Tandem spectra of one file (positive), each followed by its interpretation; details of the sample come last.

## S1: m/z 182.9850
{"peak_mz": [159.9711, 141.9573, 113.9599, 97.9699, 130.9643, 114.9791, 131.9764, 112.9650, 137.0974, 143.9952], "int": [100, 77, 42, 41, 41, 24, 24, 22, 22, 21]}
Reads as inorganic or metal-containing ion. Retention time: 0.8 min.

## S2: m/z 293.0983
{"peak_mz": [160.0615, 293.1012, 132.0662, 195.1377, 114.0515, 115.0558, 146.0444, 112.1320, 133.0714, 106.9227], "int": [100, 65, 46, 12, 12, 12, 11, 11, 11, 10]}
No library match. Formula: undetermined. Fragments with one fitting formula: 160.0615 C7H6N5+, 132.0662 C5H10NO3+. Retention time: 0.8 min.

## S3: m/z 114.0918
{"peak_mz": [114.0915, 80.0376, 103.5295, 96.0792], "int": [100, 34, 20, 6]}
Ion formula probably C6H12NO+. This scan alone may not settle the call. Retention time: 0.8 min.

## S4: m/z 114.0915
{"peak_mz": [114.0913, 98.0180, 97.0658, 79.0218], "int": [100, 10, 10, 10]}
Composition C6H12NO+; not identified further. Retention time: 0.9 min.

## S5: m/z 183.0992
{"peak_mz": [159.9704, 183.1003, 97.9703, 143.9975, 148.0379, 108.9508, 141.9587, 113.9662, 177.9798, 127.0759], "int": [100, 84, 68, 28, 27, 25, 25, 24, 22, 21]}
Reads as inorganic or metal-containing ion. This scan alone may not settle the call. Retention time: 1.0 min.

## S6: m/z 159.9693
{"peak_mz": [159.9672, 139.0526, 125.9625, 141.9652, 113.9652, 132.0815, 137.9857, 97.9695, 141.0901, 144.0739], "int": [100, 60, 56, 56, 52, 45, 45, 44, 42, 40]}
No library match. Formula: undetermined. Retention time: 1.0 min.

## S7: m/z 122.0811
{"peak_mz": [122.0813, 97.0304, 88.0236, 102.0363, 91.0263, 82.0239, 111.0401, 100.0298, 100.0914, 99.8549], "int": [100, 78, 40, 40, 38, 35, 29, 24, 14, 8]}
Ion formula probably C4H12NO3+. This scan alone may not settle the call. Some main peaks are unassigned, so the spectrum may be mixed. Retention time: 1.0 min.

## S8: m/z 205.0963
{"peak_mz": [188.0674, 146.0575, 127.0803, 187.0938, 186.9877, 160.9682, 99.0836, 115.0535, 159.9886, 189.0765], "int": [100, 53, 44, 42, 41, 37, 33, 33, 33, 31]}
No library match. Formula: undetermined. Fragments with one fitting formula: 115.0535 C9H7+. Retention time: 1.1 min.

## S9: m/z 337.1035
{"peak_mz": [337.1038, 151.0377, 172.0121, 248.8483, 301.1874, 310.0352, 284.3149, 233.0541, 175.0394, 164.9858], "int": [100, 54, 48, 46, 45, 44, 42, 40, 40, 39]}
Ion formula probably C18H18NaO5+. This ion alone may not settle the call. Some main peaks are unassigned, so the spectrum may be mixed. Retention time: 1.1 min.

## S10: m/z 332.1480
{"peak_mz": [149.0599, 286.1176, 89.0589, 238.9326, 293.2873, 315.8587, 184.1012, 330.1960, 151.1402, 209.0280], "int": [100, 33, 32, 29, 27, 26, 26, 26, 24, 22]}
Ion formula probably C18H22NO5+. This scan alone may not settle the call. Some main peaks are unassigned, so the spectrum may be mixed. Retention time: 1.3 min.

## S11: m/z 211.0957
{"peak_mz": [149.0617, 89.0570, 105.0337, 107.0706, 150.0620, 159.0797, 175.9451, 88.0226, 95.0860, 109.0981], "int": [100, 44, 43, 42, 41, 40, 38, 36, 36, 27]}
Ion formula probably C11H15O4+. This scan alone may not settle the call. Some main peaks are unassigned, so the spectrum may be mixed. Retention time: 1.3 min.

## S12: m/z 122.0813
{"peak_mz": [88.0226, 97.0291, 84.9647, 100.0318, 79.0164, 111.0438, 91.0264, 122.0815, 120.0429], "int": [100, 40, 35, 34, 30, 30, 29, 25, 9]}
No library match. Formula: undetermined. Retention time: 1.4 min.

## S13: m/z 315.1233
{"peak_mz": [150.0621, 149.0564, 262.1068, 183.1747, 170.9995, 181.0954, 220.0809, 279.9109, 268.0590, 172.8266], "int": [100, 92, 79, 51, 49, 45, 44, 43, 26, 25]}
Ion formula probably C18H19O5+. This ion alone may not settle the call. Some main peaks are unassigned, so the spectrum may be mixed. Retention time: 1.5 min.

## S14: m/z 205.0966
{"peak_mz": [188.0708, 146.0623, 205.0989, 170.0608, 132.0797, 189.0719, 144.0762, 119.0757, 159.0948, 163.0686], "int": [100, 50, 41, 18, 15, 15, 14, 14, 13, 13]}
Composition C11H13N2O2+; not identified further. This scan alone may not settle the call. Retention time: 1.6 min.

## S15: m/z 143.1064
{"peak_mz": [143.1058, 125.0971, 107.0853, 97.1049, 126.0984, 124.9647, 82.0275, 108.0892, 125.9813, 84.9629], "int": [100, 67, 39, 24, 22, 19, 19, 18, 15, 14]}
Ion formula probably C8H15O2+. Retention time: 1.7 min.

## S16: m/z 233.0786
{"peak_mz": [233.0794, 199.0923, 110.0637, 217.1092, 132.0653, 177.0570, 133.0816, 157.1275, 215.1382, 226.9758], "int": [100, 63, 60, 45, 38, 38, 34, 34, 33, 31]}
Ion formula probably C11H14NaO4+. This ion alone may not settle the call. Some main peaks are unassigned, so the spectrum may be mixed. Retention time: 1.8 min.

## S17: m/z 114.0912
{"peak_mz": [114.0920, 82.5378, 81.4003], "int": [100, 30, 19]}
Ion formula probably C6H12NO+. This scan alone may not settle the call. Retention time: 1.9 min.

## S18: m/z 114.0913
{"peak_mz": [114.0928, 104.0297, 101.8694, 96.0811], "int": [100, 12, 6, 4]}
C6H12NO+; most likely C6H11NO as [M+H]+. No structure assigned. Retention time: 2.0 min.

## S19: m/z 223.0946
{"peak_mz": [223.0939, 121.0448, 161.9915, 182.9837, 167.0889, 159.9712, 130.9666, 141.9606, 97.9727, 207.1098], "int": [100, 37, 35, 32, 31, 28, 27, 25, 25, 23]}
Ion formula probably C10H16NaO4+. This ion alone may not settle the call. Some main peaks are unassigned, so the spectrum may be mixed. Retention time: 2.0 min.

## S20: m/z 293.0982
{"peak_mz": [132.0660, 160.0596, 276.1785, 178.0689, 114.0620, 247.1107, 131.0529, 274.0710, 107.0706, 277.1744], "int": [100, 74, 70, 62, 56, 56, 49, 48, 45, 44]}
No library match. Formula: undetermined. Fragments with one fitting formula: 132.0660 C5H10NO3+, 107.0706 C4H11O3+. Retention time: 2.1 min.

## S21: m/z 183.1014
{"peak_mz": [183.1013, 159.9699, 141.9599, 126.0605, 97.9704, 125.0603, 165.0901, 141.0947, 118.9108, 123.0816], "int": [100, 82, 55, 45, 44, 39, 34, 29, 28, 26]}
Ion formula probably C10H15O3+. Some main peaks are unassigned, so the spectrum may be mixed. Retention time: 2.2 min.

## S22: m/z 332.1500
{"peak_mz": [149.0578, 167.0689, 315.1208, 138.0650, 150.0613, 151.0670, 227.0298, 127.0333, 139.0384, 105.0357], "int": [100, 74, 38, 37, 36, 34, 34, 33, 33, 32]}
Ion formula probably C18H22NO5+. Some main peaks are unassigned, so the spectrum may be mixed. Retention time: 2.2 min.

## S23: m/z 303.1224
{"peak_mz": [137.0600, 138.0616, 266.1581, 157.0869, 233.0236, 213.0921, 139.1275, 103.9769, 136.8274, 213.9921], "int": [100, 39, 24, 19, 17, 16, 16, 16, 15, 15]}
Composition C17H19O5+; not identified further. This scan alone may not settle the call. Some main peaks are unassigned, so the spectrum may be mixed. Retention time: 2.3 min.

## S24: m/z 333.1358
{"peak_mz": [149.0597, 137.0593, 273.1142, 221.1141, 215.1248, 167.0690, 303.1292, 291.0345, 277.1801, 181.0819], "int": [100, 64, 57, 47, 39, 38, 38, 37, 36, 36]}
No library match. Formula: undetermined. Precursor loses C2H4O2 to 273.1142. Retention time: 2.3 min.

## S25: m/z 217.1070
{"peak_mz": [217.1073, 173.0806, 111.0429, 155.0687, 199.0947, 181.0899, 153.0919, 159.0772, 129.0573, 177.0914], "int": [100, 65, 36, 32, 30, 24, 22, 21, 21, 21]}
Composition C10H17O5+; not identified further. This scan alone may not settle the call. Retention time: 2.4 min.

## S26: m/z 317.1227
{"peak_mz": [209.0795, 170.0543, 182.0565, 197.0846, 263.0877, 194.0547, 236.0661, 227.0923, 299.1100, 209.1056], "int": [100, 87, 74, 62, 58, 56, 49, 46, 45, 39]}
Ion formula probably C14H21O8+. May be an in-source fragment. Some main peaks are unassigned, so the spectrum may be mixed. Retention time: 2.4 min.

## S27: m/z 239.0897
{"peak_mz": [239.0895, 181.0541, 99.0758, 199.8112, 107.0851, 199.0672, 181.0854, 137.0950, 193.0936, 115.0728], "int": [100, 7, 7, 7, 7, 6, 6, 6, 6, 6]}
Ion formula probably C10H16NaO5+. This ion alone may not settle the call. Retention time: 2.4 min.

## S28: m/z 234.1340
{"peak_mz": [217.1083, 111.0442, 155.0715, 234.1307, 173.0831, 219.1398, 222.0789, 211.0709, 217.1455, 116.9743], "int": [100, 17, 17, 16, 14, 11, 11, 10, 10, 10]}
Composition C10H20NO5+; not identified further. Retention time: 2.4 min.

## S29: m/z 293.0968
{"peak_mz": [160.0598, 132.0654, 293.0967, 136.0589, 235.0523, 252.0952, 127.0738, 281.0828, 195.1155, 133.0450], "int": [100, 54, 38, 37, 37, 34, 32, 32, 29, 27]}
Ion formula probably C10H17N2O8+. This scan alone may not settle the call. Retention time: 2.5 min.

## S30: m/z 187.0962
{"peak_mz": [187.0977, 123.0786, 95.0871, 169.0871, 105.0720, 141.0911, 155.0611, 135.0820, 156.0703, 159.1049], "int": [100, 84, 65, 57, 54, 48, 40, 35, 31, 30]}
Composition C9H15O4+; not identified further. Some main peaks are unassigned, so the spectrum may be mixed. Retention time: 2.5 min.

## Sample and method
Organism or sample type: Homo sapiens
Instrument: maXis
Sample metadata: method: C18 reverse phase, ESI positive, maXis; extract: ethanol-water (1:1); clinical group: healthy; material: skin swab
Study: Metabolites of psoriasis vs healthy skin Pilot study
